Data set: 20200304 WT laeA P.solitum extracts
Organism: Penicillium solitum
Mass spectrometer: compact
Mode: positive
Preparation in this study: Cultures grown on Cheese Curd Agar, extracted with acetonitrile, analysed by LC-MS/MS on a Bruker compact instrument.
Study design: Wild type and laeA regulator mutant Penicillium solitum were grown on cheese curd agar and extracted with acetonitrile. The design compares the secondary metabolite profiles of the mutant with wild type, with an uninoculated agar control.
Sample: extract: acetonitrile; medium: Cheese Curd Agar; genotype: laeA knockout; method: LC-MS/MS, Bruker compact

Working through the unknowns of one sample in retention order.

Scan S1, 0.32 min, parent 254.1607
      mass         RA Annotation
   97.0770          3
   98.0606         24  C5H8NO+
   99.0650          3
  110.0757          4
  122.0952          6  C8H12N+
  125.0706         48 C6H9N2O+
  126.0716          3
  127.0909          3
  138.9068          3
  144.1016         22 C7H14NO2+
  154.0748          7
  167.1171         43 C9H15N2O+ (loss of C2H5N3O)
  167.1511          4
  168.1198          4
  193.0921          2
  194.1327          4
  195.1124        100 C10H15N2O2+ (loss of CH5N3)
  196.1154         15
-> [M+H]+ of C11H19N5O2; a weak lead is Verpacamide A, NC(N)=NCCCC1NC(=O)C2CCCN2C1=O or something close to it. Likely class: Carboxylic acids and derivatives.
Ranked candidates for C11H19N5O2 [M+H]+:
- Verpacamide A, NC(N)=NCCCC1NC(=O)C2CCCN2C1=O 0.66
- other 0.34

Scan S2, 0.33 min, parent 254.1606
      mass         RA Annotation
   97.0766          3
   98.0616         31  C5H8NO+
  113.0593          3
  114.0568          4
  116.0750          4
  116.9649          3
  122.0990          6
  124.0399         14 C6H6NO2+
  125.0008          6
  125.0182          5
  125.0710         58 C6H9N2O+
  129.0106          3
  132.9549          3
  140.1016          3
  142.9546          6
  144.1016         25 C7H14NO2+
  154.0746          4
  155.0715          5
  167.1181         59 C9H15N2O+ (loss of C2H5N3O)
  168.1203          4
  168.1481          3
  169.1194          3
  193.1037          3
  194.1243          4
  195.1134        100 C10H15N2O2+ (loss of CH5N3)
  196.1146         11
  220.1049          3
  239.8374          3
-> [M+H]+ of C11H19N5O2; a weak lead is Verpacamide A, NC(N)=NCCCC1NC(=O)C2CCCN2C1=O or something close to it. Likely class: Carboxylic acids and derivatives.
Ranked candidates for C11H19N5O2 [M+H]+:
- Verpacamide A, NC(N)=NCCCC1NC(=O)C2CCCN2C1=O 0.64
- other 0.36

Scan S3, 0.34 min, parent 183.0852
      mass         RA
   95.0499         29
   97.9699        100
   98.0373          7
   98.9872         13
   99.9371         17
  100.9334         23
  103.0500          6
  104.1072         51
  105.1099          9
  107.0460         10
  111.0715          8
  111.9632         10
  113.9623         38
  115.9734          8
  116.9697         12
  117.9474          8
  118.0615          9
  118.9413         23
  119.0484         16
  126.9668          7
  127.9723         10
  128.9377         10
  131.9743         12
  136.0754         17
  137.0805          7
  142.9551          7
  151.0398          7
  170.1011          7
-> Best ion formula, uncertain: C9H12NO3+. The selected precursor is its M+1 isotope peak.

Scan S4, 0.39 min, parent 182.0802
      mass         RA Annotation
   95.0501         99 C6H7O+ (loss of C3H5NO2)
   95.9742          9
   97.9694        100
   98.9667          7
  100.9318         15
  102.0945          4
  103.0754          5
  104.1138          5
  105.1102          4
  107.0493         27 C7H7O+ (loss of C2H5NO2)
  109.0643          7 C7H9O+ (loss of C2H3NO2)
  111.0364          4
  113.9659         18
  115.9774         11
  116.9726          4
  117.0552          8 C5H9O3+ (loss of C4H3N)
  118.0654          7 C8H8N+ (loss of CH2O2 + H2O)
  118.9408          8
  119.0489         73 C8H7O+ (loss of CH5NO2)
  120.0473          7
  123.0459         37 C7H7O2+ (loss of C2H5NO)
  123.0790          4 C8H11O+ (loss of CHNO2)
  126.9679          4
  128.9405         12
  133.0456          4
  135.0670          7
  136.0759         17 C8H10NO+ (loss of CH2O2)
  141.9566          6
-> The ion is C9H12NO3+.

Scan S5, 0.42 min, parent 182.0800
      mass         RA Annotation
   95.0496         82 C6H7O+ (loss of C3H5NO2)
   95.9735         10
   96.0533         11
   96.1046          4
   96.9354          4
   96.9705          6
   97.9692        100
   98.9765          5
  100.9327         14
  103.0528          7 C8H7+ (loss of CH5NO3)
  105.0441          4
  107.0507         36 C7H7O+ (loss of C2H5NO2)
  108.0529          6
  109.0629          4
  111.9674          8
  113.9632         19
  115.9769          5
  115.9928          4
  116.9726          9
  117.0624          8
  118.0637         17 C8H8N+ (loss of CH2O2 + H2O)
  118.9440         13
  119.0487         92 C8H7O+ (loss of CH5NO2)
  120.0536         18
  123.0439         43 C7H7O2+ (loss of C2H5NO)
  126.9651          6
  128.9371          7
  136.0777         21
-> The ion is C9H12NO3+.

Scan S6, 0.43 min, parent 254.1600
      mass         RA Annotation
   97.0739          4
   98.0600         27  C5H8NO+
   99.0677          4
  110.0702          3
  112.0832          2
  113.9612          3
  122.0963         13  C8H12N+
  125.0706         45 C6H9N2O+
  126.0734          4
  132.9631          3
  150.0883          2
  154.0756          5
  166.1338          4
  167.1180         37 C9H15N2O+ (loss of C2H5N3O)
  168.1207          3
  193.1053          2
  194.0991          2
  194.1290          3
  195.1133        100 C10H15N2O2+ (loss of CH5N3)
  196.1161         15
  197.1151          2
  223.1232          2
-> [M+H]+ of C11H19N5O2; a weak lead is Verpacamide A, NC(N)=NCCCC1NC(=O)C2CCCN2C1=O or something close to it. Likely class: Carboxylic acids and derivatives.
Ranked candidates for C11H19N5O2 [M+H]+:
- Verpacamide A, NC(N)=NCCCC1NC(=O)C2CCCN2C1=O 0.66
- other 0.34

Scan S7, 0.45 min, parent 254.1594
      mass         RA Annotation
   98.0601         32  C5H8NO+
   99.0657          3
  112.0884          2
  113.9630          3
  122.0958          4
  123.0985          3
  125.0712         47 C6H9N2O+
  126.0747          7
  154.0735          4
  167.1185         50 C9H15N2O+ (loss of C2H5N3O)
  168.1193          7
  194.1300          5 C10H16N3O+ (loss of CH4N2O)
  195.1136        100 C10H15N2O2+ (loss of CH5N3)
  196.1158         18
-> [M+H]+ of C11H19N5O2; a weak lead is Verpacamide A, NC(N)=NCCCC1NC(=O)C2CCCN2C1=O or something close to it. Likely class: Carboxylic acids and derivatives.
Ranked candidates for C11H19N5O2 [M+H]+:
- Verpacamide A, NC(N)=NCCCC1NC(=O)C2CCCN2C1=O 0.68
- other 0.32

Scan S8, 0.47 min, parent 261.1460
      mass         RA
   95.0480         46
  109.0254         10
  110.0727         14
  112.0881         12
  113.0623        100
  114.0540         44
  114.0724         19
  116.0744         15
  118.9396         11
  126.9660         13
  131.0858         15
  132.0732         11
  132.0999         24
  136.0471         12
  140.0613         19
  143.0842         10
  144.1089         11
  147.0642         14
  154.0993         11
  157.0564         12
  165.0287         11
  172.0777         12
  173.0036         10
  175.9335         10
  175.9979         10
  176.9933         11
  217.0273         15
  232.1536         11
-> Best ion formula, uncertain: C11H21N2O5+. This scan alone may not settle the call. Some main peaks are unassigned, so the spectrum may be mixed.
